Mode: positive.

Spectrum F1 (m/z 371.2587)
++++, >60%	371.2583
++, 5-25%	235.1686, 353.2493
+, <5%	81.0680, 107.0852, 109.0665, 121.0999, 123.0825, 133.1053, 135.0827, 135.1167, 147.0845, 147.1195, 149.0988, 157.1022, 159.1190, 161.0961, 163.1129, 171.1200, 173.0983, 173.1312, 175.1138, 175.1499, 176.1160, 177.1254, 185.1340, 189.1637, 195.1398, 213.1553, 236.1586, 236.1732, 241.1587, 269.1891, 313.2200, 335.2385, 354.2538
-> The ion is C24H35O3+. This scan alone may not settle the call. Eluted at 5.7 min.

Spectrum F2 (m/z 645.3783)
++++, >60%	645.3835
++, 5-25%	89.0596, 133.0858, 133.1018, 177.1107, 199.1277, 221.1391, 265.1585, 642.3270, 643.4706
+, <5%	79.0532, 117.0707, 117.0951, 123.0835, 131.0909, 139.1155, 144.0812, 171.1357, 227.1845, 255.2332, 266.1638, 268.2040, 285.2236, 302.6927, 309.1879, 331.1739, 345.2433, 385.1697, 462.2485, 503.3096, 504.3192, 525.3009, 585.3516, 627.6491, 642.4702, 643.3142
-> Low-mass fragments fit 144.0812 C10H10N+, 117.0707 C9H9+, 89.0596 C4H9O2+. Eluted at 5.8 min.

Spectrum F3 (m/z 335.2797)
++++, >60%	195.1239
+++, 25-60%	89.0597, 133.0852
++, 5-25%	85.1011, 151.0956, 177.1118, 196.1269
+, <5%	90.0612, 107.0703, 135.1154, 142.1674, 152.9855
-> [M+H]+ of C18H38O5; a weak lead is 2-[2-[2-(2-decoxyethoxy)ethoxy]ethoxy]ethanol, CCCCCCCCCCOCCOCCOCCOCCO or something close to it. Likely class: Organooxygen compounds. Estimated probability 0.55. Eluted at 5.8 min.
Chance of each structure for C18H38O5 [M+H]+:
  2-[2-[2-(2-decoxyethoxy)ethoxy]ethoxy]ethanol, CCCCCCCCCCOCCOCCOCCOCCO 0.55
  2-[2-[2-[2-(3-methylnonoxy)ethoxy]ethoxy]ethoxy]ethanol, CCCCCCC(C)CCOCCOCCOCCOCCO 0.06
  2-[2-[2-[2-(2-methylnonoxy)ethoxy]ethoxy]ethoxy]ethanol, CCCCCCCC(C)COCCOCCOCCOCCO 0.03
  none of these 0.36
Annotated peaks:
  195.1239: C8H19O5+
  151.0956: C6H15O4+
  85.1011: C6H13+

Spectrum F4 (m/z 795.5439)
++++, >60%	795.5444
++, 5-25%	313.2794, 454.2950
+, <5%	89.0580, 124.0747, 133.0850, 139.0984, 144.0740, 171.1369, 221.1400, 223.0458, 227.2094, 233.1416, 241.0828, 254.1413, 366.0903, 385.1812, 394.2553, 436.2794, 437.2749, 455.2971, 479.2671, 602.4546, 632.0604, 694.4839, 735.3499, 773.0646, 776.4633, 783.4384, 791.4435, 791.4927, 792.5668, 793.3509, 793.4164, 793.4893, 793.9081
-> Ion formula probably C39H80NaO14+. This ion alone may not settle the call. Eluted at 5.8 min.

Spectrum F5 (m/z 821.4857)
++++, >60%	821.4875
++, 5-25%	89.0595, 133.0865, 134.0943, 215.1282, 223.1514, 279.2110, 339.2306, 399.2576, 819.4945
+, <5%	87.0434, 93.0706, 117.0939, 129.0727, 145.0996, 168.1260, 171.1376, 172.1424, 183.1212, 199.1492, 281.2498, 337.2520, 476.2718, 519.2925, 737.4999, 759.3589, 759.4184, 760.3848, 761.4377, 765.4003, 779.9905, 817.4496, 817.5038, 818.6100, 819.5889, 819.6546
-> Ion formula probably C39H74NaO16+. This ion alone may not settle the call. Eluted at 5.8 min.

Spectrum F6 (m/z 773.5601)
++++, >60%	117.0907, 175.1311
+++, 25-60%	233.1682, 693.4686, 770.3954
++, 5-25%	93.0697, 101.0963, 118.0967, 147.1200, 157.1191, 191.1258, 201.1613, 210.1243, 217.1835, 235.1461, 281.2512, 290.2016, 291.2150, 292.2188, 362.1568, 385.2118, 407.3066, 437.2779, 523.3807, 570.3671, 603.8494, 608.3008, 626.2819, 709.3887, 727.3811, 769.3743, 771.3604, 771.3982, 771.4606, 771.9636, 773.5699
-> Ion formula probably C39H81O14+. This scan alone may not settle the call. Some main peaks are unassigned, so the spectrum may be mixed. Eluted at 5.7 min.

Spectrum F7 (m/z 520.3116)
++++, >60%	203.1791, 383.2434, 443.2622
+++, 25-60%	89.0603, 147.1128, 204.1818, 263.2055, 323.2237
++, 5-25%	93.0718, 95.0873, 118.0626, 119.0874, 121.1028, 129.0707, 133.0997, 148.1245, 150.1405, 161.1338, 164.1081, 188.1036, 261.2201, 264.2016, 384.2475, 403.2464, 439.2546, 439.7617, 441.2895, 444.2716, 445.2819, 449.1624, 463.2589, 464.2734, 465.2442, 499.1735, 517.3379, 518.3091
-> Ion formula probably C25H46NO10+. This scan alone may not settle the call. Estimated probability 0.81. Eluted at 5.8 min.
Annotated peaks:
  445.2819: C23H41O8+
  444.2716: C23H40O8+•
  443.2622: C23H39O8+
  439.2546: C20H39O10+
  403.2464: C24H35O5+
  383.2434: C21H35O6+
  323.2237: C19H31O4+
  261.2201: C18H29O+
  203.1791: C15H23+
  164.1081: C10H14NO+
  148.1245: C11H16+•
  129.0707: C10H9+
  89.0603: C4H9O2+

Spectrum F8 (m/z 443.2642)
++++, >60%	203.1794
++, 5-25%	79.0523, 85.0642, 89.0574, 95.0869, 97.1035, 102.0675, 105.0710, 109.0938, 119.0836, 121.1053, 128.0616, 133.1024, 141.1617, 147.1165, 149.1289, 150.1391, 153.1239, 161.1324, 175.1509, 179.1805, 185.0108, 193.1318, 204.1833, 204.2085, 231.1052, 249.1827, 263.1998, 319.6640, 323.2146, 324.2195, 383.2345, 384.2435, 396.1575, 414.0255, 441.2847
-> Ion formula probably C23H39O8+. Estimated probability 0.87. Eluted at 5.7 min.
Chance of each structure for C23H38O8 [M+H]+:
  Cochliobolin E, CC(=O)OCC1C2C(COC3OC(CO)C(O)C(O)C3O)=C(C)C1(C)CCC2C(C)C 0.14
  none of these 0.86
Annotated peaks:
  263.1998: C17H27O2+
  203.1794: C15H23+
  179.1805: C13H23+
  161.1324: C12H17+
  147.1165: C11H15+
  85.0642: C5H9O+

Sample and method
Organism or sample type: Homo sapiens
Instrument: maXis
Study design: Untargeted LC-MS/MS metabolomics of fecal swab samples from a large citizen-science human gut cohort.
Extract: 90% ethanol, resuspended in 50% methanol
Clinical group: unhealthy (not otherwise specified)
Material: feces
Dataset: AmericanGut3K dataset
Tags: Fecal
